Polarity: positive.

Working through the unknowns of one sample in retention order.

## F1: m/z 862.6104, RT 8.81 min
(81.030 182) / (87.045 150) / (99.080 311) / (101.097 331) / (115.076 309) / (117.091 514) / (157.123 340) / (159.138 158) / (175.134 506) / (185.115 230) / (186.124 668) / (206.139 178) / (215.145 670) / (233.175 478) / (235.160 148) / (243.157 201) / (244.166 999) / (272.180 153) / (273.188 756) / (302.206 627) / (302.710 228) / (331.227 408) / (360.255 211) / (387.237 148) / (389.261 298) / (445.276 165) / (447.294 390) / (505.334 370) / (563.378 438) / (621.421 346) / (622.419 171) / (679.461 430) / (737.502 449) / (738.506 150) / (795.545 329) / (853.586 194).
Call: Fragments with one fitting formula: 157.123 C9H17O2+, 117.091 C6H13O2+, 115.076 C6H11O2+, 101.097 C6H13O+, 87.045 C4H7O2+.

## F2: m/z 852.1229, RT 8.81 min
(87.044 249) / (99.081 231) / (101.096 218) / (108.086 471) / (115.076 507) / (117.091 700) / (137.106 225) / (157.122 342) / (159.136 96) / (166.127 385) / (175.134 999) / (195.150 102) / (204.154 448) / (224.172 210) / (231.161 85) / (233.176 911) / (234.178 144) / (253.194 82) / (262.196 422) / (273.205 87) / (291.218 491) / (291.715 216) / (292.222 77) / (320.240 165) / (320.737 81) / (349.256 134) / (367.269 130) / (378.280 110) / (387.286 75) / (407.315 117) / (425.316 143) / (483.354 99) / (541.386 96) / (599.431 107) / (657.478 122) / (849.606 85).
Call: Fragments with one fitting formula: 117.091 C6H13O2+, 115.076 C6H11O2+, 101.096 C6H13O+, 99.081 C6H11O+, 87.044 C4H7O2+.

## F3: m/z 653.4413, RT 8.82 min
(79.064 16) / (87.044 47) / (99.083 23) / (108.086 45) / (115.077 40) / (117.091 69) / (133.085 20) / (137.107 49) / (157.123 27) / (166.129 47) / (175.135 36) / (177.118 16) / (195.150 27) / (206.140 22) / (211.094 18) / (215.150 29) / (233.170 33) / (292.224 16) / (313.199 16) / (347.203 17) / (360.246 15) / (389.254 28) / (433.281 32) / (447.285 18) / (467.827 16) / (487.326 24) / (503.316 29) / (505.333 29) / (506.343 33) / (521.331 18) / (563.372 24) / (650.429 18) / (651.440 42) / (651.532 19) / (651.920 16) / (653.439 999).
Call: Fragments with one fitting formula: 157.123 C9H17O2+, 137.107 C8H13N2+, 117.091 C6H13O2+, 87.044 C4H7O2+.

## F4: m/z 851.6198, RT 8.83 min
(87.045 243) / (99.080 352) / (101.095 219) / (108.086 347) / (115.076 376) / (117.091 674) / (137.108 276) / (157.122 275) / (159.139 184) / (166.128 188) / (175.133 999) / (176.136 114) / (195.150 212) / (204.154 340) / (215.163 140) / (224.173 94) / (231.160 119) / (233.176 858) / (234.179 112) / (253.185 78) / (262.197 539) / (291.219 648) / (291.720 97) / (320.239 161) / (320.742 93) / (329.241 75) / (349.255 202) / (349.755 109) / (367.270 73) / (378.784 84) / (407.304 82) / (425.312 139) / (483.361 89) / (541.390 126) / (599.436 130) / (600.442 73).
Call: Fragments with one fitting formula: 137.108 C8H13N2+, 115.076 C6H11O2+, 87.045 C4H7O2+.

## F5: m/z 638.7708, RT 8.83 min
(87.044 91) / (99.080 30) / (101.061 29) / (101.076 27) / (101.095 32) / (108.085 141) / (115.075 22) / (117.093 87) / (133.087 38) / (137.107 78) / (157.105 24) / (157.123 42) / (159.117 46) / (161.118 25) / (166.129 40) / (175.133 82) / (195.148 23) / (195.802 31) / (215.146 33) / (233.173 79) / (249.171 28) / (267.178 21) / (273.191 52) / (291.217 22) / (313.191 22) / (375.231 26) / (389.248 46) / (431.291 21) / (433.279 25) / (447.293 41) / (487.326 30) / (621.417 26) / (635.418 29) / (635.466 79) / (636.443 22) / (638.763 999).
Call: Fragments with one fitting formula: 159.117 C12H15+, 157.123 C9H17O2+, 137.107 C8H13N2+, 87.044 C4H7O2+.

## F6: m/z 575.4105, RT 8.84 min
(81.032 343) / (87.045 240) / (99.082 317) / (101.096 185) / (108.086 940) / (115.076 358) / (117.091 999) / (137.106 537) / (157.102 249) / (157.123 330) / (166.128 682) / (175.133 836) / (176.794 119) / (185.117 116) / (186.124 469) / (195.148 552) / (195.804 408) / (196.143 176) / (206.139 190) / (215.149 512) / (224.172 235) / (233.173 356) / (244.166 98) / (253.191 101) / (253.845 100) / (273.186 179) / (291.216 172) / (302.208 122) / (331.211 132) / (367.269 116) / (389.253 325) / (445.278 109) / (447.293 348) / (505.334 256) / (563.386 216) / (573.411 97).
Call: Fragments with one fitting formula: 157.123 C9H17O2+, 157.102 C12H13+, 117.091 C6H13O2+, 115.076 C6H11O2+, 87.045 C4H7O2+.

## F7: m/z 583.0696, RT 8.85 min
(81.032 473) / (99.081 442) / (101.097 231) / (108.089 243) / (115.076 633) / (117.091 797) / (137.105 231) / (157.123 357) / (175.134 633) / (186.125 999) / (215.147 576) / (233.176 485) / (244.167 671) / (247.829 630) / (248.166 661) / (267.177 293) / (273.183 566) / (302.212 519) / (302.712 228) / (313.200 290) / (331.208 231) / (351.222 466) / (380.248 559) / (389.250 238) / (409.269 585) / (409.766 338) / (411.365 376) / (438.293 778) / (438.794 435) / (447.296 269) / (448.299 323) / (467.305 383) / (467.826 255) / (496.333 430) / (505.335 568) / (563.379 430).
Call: Fragments with one fitting formula: 157.123 C9H17O2+, 115.076 C6H11O2+, 101.097 C6H13O+, 99.081 C6H11O+.

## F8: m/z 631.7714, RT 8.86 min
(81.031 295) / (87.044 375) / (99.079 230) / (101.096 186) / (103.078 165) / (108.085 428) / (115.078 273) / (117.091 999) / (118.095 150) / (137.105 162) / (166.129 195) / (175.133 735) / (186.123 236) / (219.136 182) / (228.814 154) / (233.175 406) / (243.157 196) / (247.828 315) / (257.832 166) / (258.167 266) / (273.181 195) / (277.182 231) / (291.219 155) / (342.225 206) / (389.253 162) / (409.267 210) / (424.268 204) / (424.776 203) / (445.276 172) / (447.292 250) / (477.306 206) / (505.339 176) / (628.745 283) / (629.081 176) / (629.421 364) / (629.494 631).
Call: Fragments with one fitting formula: 101.096 C6H13O+, 87.044 C4H7O2+.

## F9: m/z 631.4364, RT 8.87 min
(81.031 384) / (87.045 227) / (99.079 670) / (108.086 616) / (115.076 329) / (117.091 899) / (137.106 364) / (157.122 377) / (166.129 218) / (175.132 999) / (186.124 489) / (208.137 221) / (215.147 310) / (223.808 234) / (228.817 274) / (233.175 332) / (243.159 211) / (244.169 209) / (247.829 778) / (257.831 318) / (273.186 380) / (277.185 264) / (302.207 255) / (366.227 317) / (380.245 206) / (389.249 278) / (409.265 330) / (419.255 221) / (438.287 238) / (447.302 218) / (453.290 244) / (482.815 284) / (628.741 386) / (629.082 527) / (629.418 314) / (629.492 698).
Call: Fragments with one fitting formula: 115.076 C6H11O2+.

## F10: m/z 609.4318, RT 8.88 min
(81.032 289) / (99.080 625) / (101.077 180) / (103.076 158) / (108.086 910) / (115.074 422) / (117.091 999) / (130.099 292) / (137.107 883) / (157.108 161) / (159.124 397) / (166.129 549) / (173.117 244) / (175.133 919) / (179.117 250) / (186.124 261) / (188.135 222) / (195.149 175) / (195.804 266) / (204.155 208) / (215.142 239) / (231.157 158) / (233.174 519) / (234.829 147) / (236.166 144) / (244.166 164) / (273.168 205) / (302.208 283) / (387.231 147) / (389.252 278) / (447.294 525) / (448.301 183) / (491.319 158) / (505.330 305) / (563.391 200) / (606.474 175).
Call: Losses from the precursor: C2H6O to 563.391. Fragments with one fitting formula: 159.124 C6H15N4O+, 137.107 C8H13N2+, 103.076 C5H11O2+, 99.080 C6H11O+.

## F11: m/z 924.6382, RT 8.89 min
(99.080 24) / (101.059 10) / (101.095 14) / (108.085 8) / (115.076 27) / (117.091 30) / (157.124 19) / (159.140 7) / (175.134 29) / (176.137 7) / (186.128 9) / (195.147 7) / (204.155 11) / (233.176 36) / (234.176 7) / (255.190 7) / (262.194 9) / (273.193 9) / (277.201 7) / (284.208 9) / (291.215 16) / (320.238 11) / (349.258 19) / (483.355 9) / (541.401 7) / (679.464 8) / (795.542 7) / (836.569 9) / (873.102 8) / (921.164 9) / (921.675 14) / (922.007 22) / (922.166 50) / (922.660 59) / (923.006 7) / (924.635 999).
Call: Fragments with one fitting formula: 117.091 C6H13O2+, 115.076 C6H11O2+.

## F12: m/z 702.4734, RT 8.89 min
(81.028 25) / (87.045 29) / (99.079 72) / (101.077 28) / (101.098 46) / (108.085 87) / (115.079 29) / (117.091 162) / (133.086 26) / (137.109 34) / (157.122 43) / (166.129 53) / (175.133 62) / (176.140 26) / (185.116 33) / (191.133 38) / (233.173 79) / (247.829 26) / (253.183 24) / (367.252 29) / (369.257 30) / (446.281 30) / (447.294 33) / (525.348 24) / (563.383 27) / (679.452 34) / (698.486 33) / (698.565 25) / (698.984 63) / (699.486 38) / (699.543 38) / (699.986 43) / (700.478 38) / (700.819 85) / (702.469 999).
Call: Fragments with one fitting formula: 133.086 C6H13O3+, 87.045 C4H7O2+. Possible markers: 133.086 (polyethylene glycol unit).

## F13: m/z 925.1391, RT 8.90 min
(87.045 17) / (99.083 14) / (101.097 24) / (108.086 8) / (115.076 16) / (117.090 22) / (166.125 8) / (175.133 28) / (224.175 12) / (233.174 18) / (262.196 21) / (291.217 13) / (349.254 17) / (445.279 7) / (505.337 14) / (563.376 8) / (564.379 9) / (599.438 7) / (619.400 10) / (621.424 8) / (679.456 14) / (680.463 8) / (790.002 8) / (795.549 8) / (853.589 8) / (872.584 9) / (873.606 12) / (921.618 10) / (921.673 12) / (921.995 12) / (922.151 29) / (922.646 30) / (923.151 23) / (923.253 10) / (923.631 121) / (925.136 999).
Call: Fragments with one fitting formula: 115.076 C6H11O2+, 87.045 C4H7O2+.

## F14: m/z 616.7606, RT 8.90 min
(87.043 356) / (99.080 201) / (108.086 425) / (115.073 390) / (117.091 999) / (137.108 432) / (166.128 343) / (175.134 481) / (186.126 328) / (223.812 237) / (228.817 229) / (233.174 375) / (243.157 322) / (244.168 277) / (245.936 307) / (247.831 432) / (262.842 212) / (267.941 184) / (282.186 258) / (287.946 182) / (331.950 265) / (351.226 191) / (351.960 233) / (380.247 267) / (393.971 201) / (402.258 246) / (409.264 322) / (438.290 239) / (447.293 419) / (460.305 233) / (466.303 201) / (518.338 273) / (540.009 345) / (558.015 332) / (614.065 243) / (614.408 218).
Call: Reads as inorganic or metal-containing ion. A better scan would help confirm this.

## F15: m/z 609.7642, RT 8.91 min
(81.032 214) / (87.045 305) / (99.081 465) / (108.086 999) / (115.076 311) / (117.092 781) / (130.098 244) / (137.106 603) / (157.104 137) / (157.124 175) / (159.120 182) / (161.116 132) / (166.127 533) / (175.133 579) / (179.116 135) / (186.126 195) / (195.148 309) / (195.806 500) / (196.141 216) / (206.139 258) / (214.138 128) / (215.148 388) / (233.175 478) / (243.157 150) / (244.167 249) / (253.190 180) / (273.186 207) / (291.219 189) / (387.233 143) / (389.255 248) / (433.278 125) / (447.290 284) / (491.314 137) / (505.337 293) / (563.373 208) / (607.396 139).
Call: Fragments with one fitting formula: 130.098 C5H12N3O+, 117.092 C6H13O2+, 115.076 C6H11O2+, 99.081 C6H11O+, 87.045 C4H7O2+.

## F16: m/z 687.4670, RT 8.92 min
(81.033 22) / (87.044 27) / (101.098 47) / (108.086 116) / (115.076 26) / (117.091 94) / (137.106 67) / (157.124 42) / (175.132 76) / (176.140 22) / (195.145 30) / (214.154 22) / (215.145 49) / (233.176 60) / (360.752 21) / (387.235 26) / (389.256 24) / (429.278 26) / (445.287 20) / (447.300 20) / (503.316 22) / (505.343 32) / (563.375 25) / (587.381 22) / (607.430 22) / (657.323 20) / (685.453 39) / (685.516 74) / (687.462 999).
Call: Fragments with one fitting formula: 87.044 C4H7O2+, 81.033 C5H5O+.
